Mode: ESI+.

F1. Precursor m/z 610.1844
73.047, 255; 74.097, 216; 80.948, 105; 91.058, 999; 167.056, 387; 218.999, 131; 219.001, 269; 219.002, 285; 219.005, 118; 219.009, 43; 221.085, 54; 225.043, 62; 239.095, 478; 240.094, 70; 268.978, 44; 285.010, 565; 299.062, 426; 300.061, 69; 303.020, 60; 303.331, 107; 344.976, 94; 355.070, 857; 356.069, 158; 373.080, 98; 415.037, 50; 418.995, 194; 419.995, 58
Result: Likely siloxane background ion. Estimated probability 0.95. Retention 24.8 min.

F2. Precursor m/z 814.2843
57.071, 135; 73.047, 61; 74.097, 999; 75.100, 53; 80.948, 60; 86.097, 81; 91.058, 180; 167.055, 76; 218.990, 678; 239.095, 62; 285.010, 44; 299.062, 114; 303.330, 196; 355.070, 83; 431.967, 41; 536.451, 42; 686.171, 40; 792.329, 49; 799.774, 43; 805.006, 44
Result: No formula scored well. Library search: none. Retention 24.8 min.

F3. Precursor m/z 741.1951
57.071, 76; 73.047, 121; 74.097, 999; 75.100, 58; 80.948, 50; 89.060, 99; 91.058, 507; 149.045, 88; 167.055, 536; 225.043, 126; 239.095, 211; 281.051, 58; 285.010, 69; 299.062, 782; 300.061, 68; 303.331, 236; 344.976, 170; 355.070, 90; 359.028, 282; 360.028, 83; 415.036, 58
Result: Likely siloxane background ion. Estimated probability 0.95. Retention 24.9 min.

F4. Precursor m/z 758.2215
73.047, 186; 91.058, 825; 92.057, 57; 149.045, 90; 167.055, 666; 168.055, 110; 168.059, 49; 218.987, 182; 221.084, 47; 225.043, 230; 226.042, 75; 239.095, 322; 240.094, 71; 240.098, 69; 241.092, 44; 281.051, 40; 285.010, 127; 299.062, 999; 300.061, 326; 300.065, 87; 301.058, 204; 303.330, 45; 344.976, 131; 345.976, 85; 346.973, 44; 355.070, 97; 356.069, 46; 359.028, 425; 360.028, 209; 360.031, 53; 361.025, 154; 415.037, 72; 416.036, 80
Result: Likely siloxane background ion. Estimated probability 0.95. Retention 24.9 min.

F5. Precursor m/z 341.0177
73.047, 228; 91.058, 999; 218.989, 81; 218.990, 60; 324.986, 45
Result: Ranked ion formulas (unconfirmed): C14H14ClN2O2S2+ 0.30. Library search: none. Retention 25.0 min.

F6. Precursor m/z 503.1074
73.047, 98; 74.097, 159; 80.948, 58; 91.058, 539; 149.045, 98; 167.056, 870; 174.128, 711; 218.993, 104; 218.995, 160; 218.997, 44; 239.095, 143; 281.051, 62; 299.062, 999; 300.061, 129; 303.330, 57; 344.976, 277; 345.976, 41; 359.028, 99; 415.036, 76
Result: Likely siloxane background ion. Estimated probability 0.95. Retention 25.1 min.

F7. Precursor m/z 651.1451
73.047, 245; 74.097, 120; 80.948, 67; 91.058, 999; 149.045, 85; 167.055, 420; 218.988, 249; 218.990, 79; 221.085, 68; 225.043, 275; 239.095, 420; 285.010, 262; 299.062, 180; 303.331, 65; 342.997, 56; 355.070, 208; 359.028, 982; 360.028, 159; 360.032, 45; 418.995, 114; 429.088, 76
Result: Likely siloxane background ion. Estimated probability 0.95. Retention 25.1 min.

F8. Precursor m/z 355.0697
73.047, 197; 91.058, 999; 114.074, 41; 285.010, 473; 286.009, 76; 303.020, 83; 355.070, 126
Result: Likely siloxane background ion. Estimated probability 0.95. Retention 25.2 min.

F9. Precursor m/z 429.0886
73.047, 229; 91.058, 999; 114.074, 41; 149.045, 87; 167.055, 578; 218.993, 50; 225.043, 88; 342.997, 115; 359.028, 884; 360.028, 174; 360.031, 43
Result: Likely siloxane background ion. Estimated probability 0.95. Retention 25.3 min.

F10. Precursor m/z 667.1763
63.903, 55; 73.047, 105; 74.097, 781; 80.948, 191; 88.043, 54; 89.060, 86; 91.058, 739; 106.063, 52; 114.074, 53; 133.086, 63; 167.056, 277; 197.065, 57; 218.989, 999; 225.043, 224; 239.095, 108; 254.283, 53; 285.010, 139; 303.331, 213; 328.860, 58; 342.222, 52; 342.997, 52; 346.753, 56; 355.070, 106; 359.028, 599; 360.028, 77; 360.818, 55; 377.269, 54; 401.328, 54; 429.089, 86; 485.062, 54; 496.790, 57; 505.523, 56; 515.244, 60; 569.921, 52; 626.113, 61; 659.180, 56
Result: No formula scored well. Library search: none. Retention 25.4 min.

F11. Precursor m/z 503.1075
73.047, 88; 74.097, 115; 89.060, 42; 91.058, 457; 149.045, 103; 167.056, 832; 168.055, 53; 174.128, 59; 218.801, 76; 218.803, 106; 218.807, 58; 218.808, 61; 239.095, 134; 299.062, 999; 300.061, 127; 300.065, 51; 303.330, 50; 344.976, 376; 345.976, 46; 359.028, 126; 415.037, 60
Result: Likely siloxane background ion. Estimated probability 0.95. Retention 25.6 min.

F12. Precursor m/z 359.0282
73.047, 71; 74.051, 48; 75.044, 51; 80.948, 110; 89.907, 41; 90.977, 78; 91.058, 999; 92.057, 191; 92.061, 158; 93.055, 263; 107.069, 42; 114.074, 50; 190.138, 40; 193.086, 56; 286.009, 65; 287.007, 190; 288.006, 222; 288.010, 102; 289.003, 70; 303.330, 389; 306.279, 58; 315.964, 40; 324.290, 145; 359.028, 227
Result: No formula scored well. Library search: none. Retention 25.6 min.

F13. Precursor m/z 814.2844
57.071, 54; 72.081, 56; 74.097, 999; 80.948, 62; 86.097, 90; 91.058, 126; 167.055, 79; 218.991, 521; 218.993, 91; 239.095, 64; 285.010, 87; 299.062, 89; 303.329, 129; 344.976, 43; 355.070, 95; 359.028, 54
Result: No formula scored well. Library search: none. Retention 25.6 min.

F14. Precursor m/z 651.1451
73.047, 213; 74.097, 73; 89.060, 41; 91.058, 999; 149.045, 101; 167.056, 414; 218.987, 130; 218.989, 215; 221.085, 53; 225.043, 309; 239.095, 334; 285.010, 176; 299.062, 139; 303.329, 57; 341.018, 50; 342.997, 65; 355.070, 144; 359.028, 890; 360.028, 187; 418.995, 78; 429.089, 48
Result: Likely siloxane background ion. Estimated probability 0.95. Retention 25.6 min.

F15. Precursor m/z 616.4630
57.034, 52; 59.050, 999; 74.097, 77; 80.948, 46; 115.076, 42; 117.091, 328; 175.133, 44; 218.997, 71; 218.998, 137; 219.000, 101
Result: Likely PPG (10), CC(O)COC(C)COC(C)COC(C)COC(C)COC(C)COC(C)COC(C)COC(C)COC(C)CO (C30H62O11, [M+NH4]+). Estimated probability 0.78. Retention 25.8 min.
Annotated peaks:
- 57.034 C3H5O+
- 59.050 C3H7O+
- 115.076 C6H11O2+
- 117.091 C6H13O2+
- 175.133 C9H19O3+
Possible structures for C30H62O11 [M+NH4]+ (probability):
- PPG (10), CC(O)COC(C)COC(C)COC(C)COC(C)COC(C)COC(C)COC(C)COC(C)COC(C)CO (0.78)
- CC(O)COC(C)COC(C)COC(C)COC(C)COCC(C)OCC(C)OCC(C)OCC(C)OCC(C)O (0.06)
- something else (0.16)

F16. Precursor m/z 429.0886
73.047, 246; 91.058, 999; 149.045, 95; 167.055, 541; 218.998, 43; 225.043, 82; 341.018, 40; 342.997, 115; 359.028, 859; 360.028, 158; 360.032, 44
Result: Likely siloxane background ion. Estimated probability 0.95. Retention 25.8 min.

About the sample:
Instrument: Q Exactive HF
Run type: blank
Dataset: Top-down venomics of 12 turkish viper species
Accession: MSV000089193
